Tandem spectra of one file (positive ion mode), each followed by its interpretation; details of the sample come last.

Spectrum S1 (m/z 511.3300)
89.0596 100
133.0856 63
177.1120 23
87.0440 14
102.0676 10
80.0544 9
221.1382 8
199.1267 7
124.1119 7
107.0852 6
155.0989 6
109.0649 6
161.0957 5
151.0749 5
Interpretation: Small ions: 133.0856 C6H13O3+, 124.1119 C8H14N+, 109.0649 C7H9O+, 107.0852 C8H11+, 89.0596 C4H9O2+, 87.0440 C4H7O2+. Possible markers: 133.0856 (polyethylene glycol unit), 89.0596 (polyethylene glycol unit). No formula scored well. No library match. Elutes at 5.6 min.

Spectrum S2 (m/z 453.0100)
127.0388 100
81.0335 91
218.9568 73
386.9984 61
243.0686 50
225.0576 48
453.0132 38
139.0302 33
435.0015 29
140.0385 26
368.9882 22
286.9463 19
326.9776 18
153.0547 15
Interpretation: Small ions: 153.0547 C8H9O3+, 127.0388 C6H7O3+, 81.0335 C5H5O+. No formula scored well. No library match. Elutes at 5.6 min.

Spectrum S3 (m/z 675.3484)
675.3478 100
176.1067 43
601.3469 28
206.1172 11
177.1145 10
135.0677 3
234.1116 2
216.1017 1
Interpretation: Mass differences fit C2H2O3 to 601.3469. Candidate ion formulas, none certain: C35H51N2O11+, score 0.25. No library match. Elutes at 5.6 min.

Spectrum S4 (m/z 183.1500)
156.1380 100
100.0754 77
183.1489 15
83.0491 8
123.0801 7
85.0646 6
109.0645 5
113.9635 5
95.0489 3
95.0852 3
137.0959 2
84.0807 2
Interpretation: Mass differences fit HCN to 156.1380. Small ions: 156.1380 C9H18NO+, 123.0801 C8H11O+, 100.0754 C5H10NO+, 85.0646 C5H9O+, 83.0491 C5H7O+. No formula scored well. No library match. Elutes at 5.6 min.

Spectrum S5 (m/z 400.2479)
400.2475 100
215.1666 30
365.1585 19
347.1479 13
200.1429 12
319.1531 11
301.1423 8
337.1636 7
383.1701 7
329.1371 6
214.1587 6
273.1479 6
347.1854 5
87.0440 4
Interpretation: Best ion formula, uncertain: C24H34NO4+. Confidence 0.90. Elutes at 5.7 min.
Assigned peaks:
- 400.2475: C24H34NO4+ precursor
- 301.1423: C18H21O4+ loss of C6H13N
- 273.1479: C17H21O3+
- 215.1666: C15H21N+•
- 214.1587: C15H20N+
- 200.1429: C14H18N+
- 87.0440: C4H7O2+

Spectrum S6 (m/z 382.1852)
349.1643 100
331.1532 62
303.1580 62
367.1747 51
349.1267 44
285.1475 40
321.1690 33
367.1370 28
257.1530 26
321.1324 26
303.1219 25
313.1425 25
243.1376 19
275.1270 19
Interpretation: Best ion formula, uncertain: C19H28NO7+. Confidence 0.69. Elutes at 5.7 min.
Assigned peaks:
- 321.1690: C18H25O5+ loss of CH3NO2
- 321.1324: C17H21O6+ loss of C2H7NO
- 303.1580: C18H23O4+ loss of CH5NO3
- 303.1219: C17H19O5+ loss of C2H9NO2
- 285.1475: C18H21O3+ loss of CH7NO4
- 275.1270: C16H19O4+
- 257.1530: C17H21O2+
- 243.1376: C16H19O2+

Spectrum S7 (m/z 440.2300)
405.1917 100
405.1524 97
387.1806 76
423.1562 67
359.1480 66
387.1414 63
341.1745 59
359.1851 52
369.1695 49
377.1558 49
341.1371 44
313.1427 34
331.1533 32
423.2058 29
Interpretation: Mass differences fit H2O + NH3 to 405.1917. No formula scored well. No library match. Elutes at 5.7 min.

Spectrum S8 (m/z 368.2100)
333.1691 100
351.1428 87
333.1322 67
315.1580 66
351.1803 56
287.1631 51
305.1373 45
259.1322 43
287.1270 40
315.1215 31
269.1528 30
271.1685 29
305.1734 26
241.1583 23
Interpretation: No formula scored well. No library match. Elutes at 5.8 min.

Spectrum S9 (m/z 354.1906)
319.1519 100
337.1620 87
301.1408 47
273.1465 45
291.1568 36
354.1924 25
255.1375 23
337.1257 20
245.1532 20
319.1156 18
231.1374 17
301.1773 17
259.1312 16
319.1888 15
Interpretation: The ion is C18H28NO6+. Another ion of the same compound would help confirm this. Elutes at 5.8 min.

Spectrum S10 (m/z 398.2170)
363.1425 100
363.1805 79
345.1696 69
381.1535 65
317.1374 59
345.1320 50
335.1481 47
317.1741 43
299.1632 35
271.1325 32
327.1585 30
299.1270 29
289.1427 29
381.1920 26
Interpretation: C20H32NO7+; most likely C20H28O7 as [M+NH4]+. No structure assigned. Confidence 0.96. Elutes at 5.8 min.
Assigned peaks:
- 363.1805: C20H27O6+ loss of H2O + NH3
- 345.1696: C20H25O5+ loss of 2 H2O + NH3
- 335.1481: C18H23O6+ loss of C2H9NO
- 327.1585: C20H23O4+ loss of H9NO3
- 317.1741: C19H25O4+ loss of CH7NO3
- 317.1374: C18H21O5+ loss of C2H11NO2
- 299.1632: C19H23O3+ loss of CH9NO4
- 299.1270: C18H19O4+ loss of C2H13NO3
- 289.1427: C17H21O4+
- 271.1325: C17H19O3+

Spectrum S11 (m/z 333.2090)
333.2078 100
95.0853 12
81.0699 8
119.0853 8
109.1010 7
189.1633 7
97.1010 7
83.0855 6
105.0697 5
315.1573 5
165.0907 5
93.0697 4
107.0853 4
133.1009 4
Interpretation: Candidate ion formulas, none certain: C17H33O4S+, score 0.88; C20H30ClN2+, score 0.12. The first would be C17H32O4S as [M+H]+. If C17H33O4S+: fragment formulas: 189.1633 C14H21+, 165.0907 C10H13O2+, 133.1009 C10H13+, 119.0853 C9H11+, 109.1010 C8H13+, 107.0853 C8H11+, 105.0697 C8H9+, 97.1010 C7H13+, 95.0853 C7H11+, 93.0697 C7H9+, 83.0855 C6H11+, 81.0699 C6H9+. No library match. Elutes at 5.8 min.

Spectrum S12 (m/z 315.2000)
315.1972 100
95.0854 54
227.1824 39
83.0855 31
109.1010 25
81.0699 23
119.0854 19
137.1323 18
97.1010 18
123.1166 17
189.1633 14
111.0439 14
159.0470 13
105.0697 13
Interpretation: Small ions: 137.1323 C10H17+, 123.1166 C9H15+, 111.0439 C6H7O2+, 109.1010 C8H13+, 105.0697 C8H9+, 97.1010 C7H13+, 95.0854 C7H11+, 83.0855 C6H11+, 81.0699 C6H9+. No formula scored well. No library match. Elutes at 5.8 min.

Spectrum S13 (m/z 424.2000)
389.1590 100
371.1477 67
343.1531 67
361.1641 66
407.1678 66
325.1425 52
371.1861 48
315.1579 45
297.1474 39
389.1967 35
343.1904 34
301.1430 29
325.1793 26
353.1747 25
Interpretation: No formula scored well. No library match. Elutes at 5.9 min.

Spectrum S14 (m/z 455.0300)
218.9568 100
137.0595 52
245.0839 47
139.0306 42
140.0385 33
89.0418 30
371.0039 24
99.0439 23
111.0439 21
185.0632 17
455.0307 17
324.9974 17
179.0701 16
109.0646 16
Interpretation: Small ions: 111.0439 C6H7O2+, 109.0646 C7H9O+, 99.0439 C5H7O2+. No formula scored well. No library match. Elutes at 5.9 min.

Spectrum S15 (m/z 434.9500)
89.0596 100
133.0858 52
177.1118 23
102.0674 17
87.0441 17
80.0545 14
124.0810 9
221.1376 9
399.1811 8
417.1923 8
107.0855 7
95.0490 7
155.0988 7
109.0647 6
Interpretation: Small ions: 133.0858 C6H13O3+, 109.0647 C7H9O+, 107.0855 C8H11+, 95.0490 C6H7O+, 89.0596 C4H9O2+, 87.0441 C4H7O2+. Possible markers: 133.0858 (polyethylene glycol unit), 89.0596 (polyethylene glycol unit). No formula scored well. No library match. Elutes at 6.0 min.

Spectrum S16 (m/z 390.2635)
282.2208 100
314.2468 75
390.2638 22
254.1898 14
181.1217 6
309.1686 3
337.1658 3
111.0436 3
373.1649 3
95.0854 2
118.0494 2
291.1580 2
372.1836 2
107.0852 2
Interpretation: C23H36NO4+; most likely C23H35NO4 as [M+H]+. No structure assigned. Confidence 0.72. Elutes at 6.0 min.
Assigned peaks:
- 390.2638: C23H36NO4+ precursor
- 314.2468: C21H32NO+ loss of C2H4O3
- 282.2208: C20H28N+
- 254.1898: C18H24N+
- 181.1217: C11H17O2+

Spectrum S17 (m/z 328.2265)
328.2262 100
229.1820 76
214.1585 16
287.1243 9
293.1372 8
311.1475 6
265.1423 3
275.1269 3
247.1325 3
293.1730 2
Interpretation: Best ion formula, uncertain: C21H30NO2+. Confidence 0.80. Elutes at 6.0 min.
Assigned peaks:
- 328.2262: C21H30NO2+ precursor
- 229.1820: C16H23N+•
- 214.1585: C15H20N+

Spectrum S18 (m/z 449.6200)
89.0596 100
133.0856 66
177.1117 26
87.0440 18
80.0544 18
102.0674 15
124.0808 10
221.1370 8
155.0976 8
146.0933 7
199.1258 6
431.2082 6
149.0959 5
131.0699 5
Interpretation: Small ions: 149.0959 C10H13O+, 133.0856 C6H13O3+, 131.0699 C6H11O3+, 89.0596 C4H9O2+, 87.0440 C4H7O2+. Possible markers: 133.0856 (polyethylene glycol unit), 89.0596 (polyethylene glycol unit). No formula scored well. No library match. Elutes at 6.0 min.

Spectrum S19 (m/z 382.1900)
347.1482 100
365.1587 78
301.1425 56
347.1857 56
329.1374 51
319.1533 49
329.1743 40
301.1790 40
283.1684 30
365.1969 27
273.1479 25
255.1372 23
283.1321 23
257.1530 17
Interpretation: Reads as metal adduct ion. Confidence 0.83. Elutes at 6.0 min.

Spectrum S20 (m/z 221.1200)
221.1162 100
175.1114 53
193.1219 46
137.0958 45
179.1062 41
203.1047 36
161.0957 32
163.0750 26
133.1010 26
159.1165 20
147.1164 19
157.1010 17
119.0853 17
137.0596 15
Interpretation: No formula scored well. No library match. Elutes at 6.0 min.

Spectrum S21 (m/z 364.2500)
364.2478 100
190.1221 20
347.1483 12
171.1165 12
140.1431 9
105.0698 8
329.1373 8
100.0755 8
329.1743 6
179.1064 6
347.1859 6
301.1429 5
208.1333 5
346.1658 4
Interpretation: Small ions: 171.1165 C13H15+, 140.1431 C9H18N+, 105.0698 C8H9+, 100.0755 C5H10NO+. No formula scored well. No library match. Elutes at 6.1 min.

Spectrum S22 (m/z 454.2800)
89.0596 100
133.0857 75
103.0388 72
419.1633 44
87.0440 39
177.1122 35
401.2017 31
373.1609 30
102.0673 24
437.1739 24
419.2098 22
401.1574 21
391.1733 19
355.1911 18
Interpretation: Small ions: 133.0857 C6H13O3+, 103.0388 C4H7O3+, 89.0596 C4H9O2+, 87.0440 C4H7O2+. Possible markers: 133.0857 (polyethylene glycol unit), 89.0596 (polyethylene glycol unit). Candidate ion formulas, none certain: C24H40NO7+, score 0.19. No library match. Elutes at 6.1 min.

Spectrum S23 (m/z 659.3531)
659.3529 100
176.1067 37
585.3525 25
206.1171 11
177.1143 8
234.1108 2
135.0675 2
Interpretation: Mass differences fit C2H2O3 to 585.3525. Candidate ion formulas, none certain: C35H51N2O10+, score 0.32. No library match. Elutes at 6.1 min.

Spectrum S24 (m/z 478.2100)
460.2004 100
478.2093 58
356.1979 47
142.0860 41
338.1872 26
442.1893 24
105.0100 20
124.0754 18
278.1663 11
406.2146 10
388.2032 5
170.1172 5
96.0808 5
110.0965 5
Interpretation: Mass differences fit H2O to 460.2004, 2 H2O to 442.1893. Small ions: 142.0860 C7H12NO2+, 124.0754 C7H10NO+. Candidate ion formulas, none certain: C23H33N3O6P+, score 0.41; C24H33ClN3O5+, score 0.29. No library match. Elutes at 6.2 min.

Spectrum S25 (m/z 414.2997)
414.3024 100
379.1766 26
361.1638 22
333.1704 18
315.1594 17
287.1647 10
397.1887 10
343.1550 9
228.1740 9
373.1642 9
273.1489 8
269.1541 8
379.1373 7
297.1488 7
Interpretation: No formula scored well. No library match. Elutes at 6.2 min.

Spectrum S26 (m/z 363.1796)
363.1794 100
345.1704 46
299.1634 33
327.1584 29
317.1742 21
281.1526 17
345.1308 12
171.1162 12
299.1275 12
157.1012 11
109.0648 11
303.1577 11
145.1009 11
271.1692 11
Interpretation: C20H27O6+; most likely C20H26O6 as [M+H]+. No structure assigned. Confidence 0.87. Elutes at 6.2 min.
Assigned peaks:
- 363.1794: C20H27O6+ precursor
- 327.1584: C20H23O4+ loss of 2 H2O
- 317.1742: C19H25O4+ loss of CH2O2
- 303.1577: C18H23O4+ loss of C2H4O2
- 299.1634: C19H23O3+ loss of CH2O2 + H2O
- 299.1275: C18H19O4+ loss of C2H8O2
- 281.1526: C19H21O2+ loss of CH6O4
- 271.1692: C18H23O2+ loss of C2H4O4
- 171.1162: C13H15+
- 157.1012: C12H13+
- 145.1009: C11H13+
- 109.0648: C7H9O+

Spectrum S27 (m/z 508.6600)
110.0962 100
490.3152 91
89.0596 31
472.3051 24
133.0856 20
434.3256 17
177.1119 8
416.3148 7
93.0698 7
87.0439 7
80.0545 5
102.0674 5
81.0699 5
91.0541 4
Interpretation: Small ions: 133.0856 C6H13O3+, 110.0962 C7H12N+, 93.0698 C7H9+, 89.0596 C4H9O2+, 87.0439 C4H7O2+. Possible markers: 133.0856 (polyethylene glycol unit), 89.0596 (polyethylene glycol unit). No formula scored well. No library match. Elutes at 6.2 min.

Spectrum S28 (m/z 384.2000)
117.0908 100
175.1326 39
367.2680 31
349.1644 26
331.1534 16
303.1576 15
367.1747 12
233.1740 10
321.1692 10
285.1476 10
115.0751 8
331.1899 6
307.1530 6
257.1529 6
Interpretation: C19H30NO7+; most likely C19H26O7 as [M+NH4]+. No structure assigned. Confidence 0.88. Elutes at 6.3 min.
Assigned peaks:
- 367.1747: C19H27O7+ loss of NH3
- 349.1644: C19H25O6+ loss of H2O + NH3
- 331.1534: C19H23O5+ loss of 2 H2O + NH3
- 321.1692: C18H25O5+ loss of CH5NO2
- 307.1530: C17H23O5+ loss of C2H7NO2
- 303.1576: C18H23O4+ loss of CH7NO3
- 285.1476: C18H21O3+ loss of CH9NO4
- 257.1529: C17H21O2+
- 233.1740: C12H25O4+
- 175.1326: C9H19O3+
- 117.0908: C6H13O2+
- 115.0751: C6H11O2+

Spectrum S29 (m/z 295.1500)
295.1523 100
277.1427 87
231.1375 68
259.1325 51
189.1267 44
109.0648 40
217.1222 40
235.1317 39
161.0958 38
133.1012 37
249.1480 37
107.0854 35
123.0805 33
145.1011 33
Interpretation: Small ions: 145.1011 C11H13+, 133.1012 C10H13+, 123.0805 C8H11O+, 109.0648 C7H9O+, 107.0854 C8H11+. No formula scored well. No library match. Elutes at 6.3 min.
